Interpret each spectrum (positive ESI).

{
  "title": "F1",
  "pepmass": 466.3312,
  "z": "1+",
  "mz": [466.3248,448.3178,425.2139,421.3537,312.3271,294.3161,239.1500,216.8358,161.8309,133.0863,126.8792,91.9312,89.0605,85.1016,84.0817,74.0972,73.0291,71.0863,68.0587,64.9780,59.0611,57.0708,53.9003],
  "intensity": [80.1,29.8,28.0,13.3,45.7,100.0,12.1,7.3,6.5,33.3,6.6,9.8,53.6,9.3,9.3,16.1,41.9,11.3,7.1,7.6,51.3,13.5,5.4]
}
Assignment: Small ions: 89.0605 C4H9O2+, 85.1016 C6H13+, 84.0817 C5H10N+, 74.0972 C4H12N+, 73.0291 C3H5O2+, 71.0863 C5H11+, 59.0611 C2H7N2+, 57.0708 C4H9+. Commonly read as 89.0605 (polyethylene glycol unit), though other structures fit. Tentative formulas, best first: C25H44N3O5+ 0.13. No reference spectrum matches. RT = 343 s

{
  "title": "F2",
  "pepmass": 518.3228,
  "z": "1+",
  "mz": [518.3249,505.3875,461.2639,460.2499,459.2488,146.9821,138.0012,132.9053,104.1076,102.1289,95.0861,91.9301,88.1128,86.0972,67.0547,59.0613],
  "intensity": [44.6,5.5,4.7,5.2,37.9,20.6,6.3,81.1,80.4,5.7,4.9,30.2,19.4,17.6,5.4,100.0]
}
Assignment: A weak lead: LPC 16:0, C24H50NO7P, [M+Na]+. RT = 339 s

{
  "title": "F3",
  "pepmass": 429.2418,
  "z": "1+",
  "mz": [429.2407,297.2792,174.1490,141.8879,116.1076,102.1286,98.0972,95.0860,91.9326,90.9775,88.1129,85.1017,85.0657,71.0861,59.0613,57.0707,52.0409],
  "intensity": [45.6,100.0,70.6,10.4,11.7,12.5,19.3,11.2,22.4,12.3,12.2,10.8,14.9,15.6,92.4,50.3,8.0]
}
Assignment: Small ions: 102.1286 C6H16N+, 98.0972 C6H12N+, 95.0860 C7H11+, 88.1129 C5H14N+, 85.1017 C6H13+, 71.0861 C5H11+, 59.0613 C2H7N2+, 57.0707 C4H9+. Tentative formulas, best first: C21H37N2O5S+ 0.21. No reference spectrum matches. RT = 349 s

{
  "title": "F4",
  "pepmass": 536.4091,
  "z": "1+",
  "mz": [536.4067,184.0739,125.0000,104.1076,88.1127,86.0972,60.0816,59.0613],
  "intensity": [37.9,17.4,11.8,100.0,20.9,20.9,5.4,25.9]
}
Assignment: Likely the lipid LPC O-20:1 (C28H58NO6P, [M+H]+). Confidence 0.84. RT = 348 s.
Annotated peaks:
536.4067: C28H59NO6P+ (precursor)
125.0000: C2H6O4P+
104.1076: C5H14NO+
88.1127: C5H14N+
86.0972: C5H12N+
60.0816: C3H10N+

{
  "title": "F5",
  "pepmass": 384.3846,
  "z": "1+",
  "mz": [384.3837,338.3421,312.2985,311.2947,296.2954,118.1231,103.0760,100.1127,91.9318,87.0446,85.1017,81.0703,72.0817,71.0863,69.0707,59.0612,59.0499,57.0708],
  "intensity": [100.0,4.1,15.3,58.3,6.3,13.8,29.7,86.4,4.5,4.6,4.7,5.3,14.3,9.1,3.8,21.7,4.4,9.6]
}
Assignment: [M+H]+ of C24H49NO2; a weak lead is Diethylaminoethyl stearate, CCCCCCCCCCCCCCCCCC(=O)OCCN(CC)CC or something close to it. Class: Fatty Acyls. Confidence 0.59. RT = 343 s.
Candidates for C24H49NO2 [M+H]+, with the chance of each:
59% Diethylaminoethyl stearate, CCCCCCCCCCCCCCCCCC(=O)OCCN(CC)CC
41% not listed
Annotated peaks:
384.3837: C24H50NO2+ (precursor)
338.3421: C22H44NO+
311.2947: C20H39O2+
296.2954: C19H38NO+
118.1231: C6H16NO+
103.0760: C5H11O2+
100.1127: C6H14N+
87.0446: C4H7O2+
85.1017: C6H13+
81.0703: C6H9+
72.0817: C4H10N+
71.0863: C5H11+
69.0707: C5H9+
59.0499: C3H7O+
57.0708: C4H9+

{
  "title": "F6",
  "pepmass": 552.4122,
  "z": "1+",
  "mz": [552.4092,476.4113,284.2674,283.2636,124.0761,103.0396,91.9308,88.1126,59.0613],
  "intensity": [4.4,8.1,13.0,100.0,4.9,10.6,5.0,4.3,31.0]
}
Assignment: [M+NH4]+ of C28H54O9; probably CCCCCCCCCCCCCCCC(=O)OCCOCCOCCOCCOCCOCC(=O)O or a near isomer. Confidence 0.72. RT = 346 s.
Candidates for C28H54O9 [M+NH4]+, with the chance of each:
72% CCCCCCCCCCCCCCCC(=O)OCCOCCOCCOCCOCCOCC(=O)O
28% not listed
Annotated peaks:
552.4092: C28H58NO9+ (precursor)
283.2636: C18H35O2+
103.0396: C4H7O3+

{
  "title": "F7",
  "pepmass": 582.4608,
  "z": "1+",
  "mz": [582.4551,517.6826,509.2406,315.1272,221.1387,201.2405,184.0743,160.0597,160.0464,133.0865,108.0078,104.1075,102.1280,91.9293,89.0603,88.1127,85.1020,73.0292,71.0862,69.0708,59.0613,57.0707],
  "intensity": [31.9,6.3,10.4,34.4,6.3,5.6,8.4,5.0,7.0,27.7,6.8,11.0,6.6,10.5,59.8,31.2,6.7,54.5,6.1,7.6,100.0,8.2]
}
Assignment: Small ions: 104.1075 C5H14NO+, 102.1280 C6H16N+, 89.0603 C4H9O2+, 88.1127 C5H14N+, 85.1020 C6H13+, 73.0292 C3H5O2+, 71.0862 C5H11+, 69.0708 C5H9+, 59.0613 C2H7N2+, 57.0707 C4H9+. Commonly read as 89.0603 (polyethylene glycol unit), though other structures fit. No formula scored well. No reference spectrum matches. RT = 347 s

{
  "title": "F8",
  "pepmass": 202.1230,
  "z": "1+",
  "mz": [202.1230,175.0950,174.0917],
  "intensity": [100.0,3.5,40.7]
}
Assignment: Tentatively 6-ethoxy-2,4-dimethylquinoline, CCOc1ccc2nc(C)cc(C)c2c1 (C13H15NO, [M+H]+). Confidence 0.66. RT = 340 s.
Candidates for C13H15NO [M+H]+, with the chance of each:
66% 6-ethoxy-2,4-dimethylquinoline, CCOc1ccc2nc(C)cc(C)c2c1
34% not listed
Annotated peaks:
202.1230: C13H16NO+ (precursor)
174.0917: C11H12NO+

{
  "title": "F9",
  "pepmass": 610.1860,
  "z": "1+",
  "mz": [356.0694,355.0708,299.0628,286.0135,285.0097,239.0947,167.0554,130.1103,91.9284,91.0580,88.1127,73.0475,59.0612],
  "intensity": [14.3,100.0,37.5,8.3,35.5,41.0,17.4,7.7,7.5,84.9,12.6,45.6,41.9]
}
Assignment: Reads as siloxane background ion. Confidence 0.95. RT = 346 s

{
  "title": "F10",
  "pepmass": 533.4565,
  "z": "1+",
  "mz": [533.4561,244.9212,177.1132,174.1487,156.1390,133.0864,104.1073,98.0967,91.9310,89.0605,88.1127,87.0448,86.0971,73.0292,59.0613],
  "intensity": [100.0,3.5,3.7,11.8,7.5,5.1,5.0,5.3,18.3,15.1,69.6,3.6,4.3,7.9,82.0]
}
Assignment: Composition C32H62NaO4+; not identified further. This ion alone may not settle the call. Some main peaks are unassigned, so the spectrum may be mixed. RT = 348 s

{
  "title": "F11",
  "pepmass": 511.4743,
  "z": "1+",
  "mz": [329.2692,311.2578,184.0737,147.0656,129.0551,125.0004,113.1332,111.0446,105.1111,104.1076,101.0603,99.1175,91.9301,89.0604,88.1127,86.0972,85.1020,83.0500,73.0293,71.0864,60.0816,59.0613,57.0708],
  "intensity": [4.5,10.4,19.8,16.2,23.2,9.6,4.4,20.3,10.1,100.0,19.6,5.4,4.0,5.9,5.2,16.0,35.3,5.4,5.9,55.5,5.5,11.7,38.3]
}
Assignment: Small ions: 104.1076 C5H14NO+, 99.1175 C7H15+, 89.0604 C4H9O2+, 88.1127 C5H14N+, 86.0972 C5H12N+, 85.1020 C6H13+, 73.0293 C3H5O2+, 71.0864 C5H11+, 60.0816 C3H10N+, 59.0613 C2H7N2+, 57.0708 C4H9+. Commonly read as 104.1076 (choline), though other structures fit. No formula scored well. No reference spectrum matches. RT = 350 s

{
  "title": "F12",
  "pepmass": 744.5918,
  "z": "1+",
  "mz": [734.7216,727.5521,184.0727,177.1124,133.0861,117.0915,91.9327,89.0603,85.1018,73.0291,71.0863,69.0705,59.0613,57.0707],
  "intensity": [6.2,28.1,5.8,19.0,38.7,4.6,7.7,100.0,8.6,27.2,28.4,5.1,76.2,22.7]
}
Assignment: Small ions: 89.0603 C4H9O2+, 85.1018 C6H13+, 73.0291 C3H5O2+, 71.0863 C5H11+, 69.0705 C5H9+, 59.0613 C2H7N2+, 57.0707 C4H9+. Commonly read as 89.0603 (polyethylene glycol unit), though other structures fit. No formula scored well. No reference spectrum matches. RT = 345 s

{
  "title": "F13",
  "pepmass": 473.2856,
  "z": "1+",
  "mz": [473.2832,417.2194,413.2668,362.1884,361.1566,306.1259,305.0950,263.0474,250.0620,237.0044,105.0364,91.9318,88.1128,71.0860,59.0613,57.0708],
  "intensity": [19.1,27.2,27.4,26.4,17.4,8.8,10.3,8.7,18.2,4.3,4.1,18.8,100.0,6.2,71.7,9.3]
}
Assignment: Losses from the precursor: C2H4O2 to 413.2668. Small ions: 88.1128 C5H14N+, 71.0860 C5H11+, 59.0613 C2H7N2+, 57.0708 C4H9+. No formula scored well. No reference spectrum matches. RT = 344 s

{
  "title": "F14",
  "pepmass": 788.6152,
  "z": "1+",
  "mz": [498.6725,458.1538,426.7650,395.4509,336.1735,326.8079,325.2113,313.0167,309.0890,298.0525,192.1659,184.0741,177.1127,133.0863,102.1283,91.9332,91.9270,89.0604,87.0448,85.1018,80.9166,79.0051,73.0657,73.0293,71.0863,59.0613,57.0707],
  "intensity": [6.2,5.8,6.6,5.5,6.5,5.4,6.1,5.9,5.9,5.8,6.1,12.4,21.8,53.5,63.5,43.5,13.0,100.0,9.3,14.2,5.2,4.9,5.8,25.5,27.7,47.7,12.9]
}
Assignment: Tentative composition C40H86NO13+. Confidence 0.64. RT = 342 s.
Annotated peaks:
177.1127: C8H17O4+
133.0863: C6H13O3+
89.0604: C4H9O2+
87.0448: C4H7O2+
85.1018: C6H13+
73.0657: C4H9O+
73.0293: C3H5O2+
71.0863: C5H11+
57.0707: C4H9+

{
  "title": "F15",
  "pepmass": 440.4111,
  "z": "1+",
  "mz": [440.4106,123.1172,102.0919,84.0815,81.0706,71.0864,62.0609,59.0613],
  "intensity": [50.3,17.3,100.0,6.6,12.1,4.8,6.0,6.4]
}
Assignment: Tentative formulas, best first: C27H54NO3+ 0.76. Top candidate: [M+H]+ of C27H53NO3. Assuming C27H54NO3+: main product ions: 123.1172 C9H15+, 102.0919 C5H12NO+, 84.0815 C5H10N+, 81.0706 C6H9+, 71.0864 C5H11+, 62.0609 C2H8NO+. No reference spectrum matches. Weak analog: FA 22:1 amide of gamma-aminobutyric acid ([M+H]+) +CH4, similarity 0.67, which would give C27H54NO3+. RT = 339 s

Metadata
Species: Homo sapiens
MS platform: Q-Exactive
Preparation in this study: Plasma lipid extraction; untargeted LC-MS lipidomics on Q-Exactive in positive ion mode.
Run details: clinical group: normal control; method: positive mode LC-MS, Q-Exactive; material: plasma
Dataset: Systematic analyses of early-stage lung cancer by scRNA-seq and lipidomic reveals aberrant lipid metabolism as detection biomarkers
